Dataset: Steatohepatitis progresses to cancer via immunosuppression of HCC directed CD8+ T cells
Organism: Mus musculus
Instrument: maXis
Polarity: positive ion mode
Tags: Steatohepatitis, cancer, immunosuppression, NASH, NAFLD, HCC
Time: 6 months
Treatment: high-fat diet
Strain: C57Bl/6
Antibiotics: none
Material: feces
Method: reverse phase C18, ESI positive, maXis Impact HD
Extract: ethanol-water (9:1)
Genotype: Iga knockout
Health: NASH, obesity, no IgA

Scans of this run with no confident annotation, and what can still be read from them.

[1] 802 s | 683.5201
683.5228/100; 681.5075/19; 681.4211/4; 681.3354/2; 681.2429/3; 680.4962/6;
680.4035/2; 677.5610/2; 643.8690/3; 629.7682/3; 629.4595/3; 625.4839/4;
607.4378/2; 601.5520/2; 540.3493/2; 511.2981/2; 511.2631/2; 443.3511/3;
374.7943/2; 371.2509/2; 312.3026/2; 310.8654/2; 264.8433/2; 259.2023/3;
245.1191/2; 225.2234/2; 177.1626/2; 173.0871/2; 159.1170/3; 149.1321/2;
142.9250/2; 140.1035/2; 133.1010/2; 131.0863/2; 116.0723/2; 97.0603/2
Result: Tentative composition C43H71O6+. This scan alone may not settle the call.

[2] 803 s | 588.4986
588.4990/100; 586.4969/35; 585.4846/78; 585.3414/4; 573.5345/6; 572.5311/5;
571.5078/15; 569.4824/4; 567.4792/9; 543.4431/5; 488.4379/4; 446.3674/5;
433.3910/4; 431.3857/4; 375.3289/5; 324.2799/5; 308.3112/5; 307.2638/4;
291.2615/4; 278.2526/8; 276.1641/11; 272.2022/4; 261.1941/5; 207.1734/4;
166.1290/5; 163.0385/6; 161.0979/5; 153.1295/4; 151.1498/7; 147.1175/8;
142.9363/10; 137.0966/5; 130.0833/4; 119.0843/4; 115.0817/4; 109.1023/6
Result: Tentative composition C35H67NNaO4+. Another ion of the same compound would help confirm this.

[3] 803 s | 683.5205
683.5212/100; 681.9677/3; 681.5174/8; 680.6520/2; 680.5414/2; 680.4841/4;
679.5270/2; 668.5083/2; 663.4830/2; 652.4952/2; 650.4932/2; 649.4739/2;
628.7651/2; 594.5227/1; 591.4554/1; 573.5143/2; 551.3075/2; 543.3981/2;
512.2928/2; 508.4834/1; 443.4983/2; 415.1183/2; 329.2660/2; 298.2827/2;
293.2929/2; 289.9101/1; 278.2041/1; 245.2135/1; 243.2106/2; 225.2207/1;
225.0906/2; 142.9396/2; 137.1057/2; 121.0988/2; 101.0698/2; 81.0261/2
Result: Tentative composition C43H71O6+. This scan alone may not settle the call.

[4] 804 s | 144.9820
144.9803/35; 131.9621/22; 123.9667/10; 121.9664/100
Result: Reads as inorganic or metal-containing ion. Estimated probability 0.80.

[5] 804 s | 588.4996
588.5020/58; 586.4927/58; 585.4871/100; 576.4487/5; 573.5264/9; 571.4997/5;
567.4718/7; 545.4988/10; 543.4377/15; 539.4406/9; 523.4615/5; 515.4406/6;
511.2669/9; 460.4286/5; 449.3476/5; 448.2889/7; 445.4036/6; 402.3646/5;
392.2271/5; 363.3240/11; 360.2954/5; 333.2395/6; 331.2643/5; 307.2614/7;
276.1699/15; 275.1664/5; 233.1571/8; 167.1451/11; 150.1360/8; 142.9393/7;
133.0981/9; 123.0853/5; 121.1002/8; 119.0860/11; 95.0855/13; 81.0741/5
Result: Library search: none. No formula scored well. By mass alone: 119.0860 C9H11+, 95.0855 C7H11+.

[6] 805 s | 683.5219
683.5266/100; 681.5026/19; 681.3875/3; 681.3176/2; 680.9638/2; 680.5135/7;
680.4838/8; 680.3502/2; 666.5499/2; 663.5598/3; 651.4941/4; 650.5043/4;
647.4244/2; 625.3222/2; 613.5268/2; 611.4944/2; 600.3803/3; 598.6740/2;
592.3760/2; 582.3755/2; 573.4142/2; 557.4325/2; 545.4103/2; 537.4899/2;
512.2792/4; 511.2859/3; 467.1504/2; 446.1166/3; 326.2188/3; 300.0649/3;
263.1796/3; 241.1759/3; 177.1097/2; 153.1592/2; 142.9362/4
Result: Tentative composition C43H71O6+. This scan alone may not settle the call.

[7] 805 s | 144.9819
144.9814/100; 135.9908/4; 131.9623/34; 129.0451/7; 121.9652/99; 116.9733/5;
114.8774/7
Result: Reads as inorganic or metal-containing ion. Estimated probability 0.80.

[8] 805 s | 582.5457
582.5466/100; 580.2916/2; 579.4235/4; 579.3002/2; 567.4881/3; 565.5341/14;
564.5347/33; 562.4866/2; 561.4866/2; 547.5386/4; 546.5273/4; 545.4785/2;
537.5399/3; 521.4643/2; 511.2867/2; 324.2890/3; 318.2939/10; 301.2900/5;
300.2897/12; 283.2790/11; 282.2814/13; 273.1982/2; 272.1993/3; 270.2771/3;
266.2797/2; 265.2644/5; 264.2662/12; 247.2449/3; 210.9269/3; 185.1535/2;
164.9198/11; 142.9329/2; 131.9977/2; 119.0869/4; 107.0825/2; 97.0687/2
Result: Ion C36H72NO4+, likely [M+H]+ of C36H71NO4; structure open.
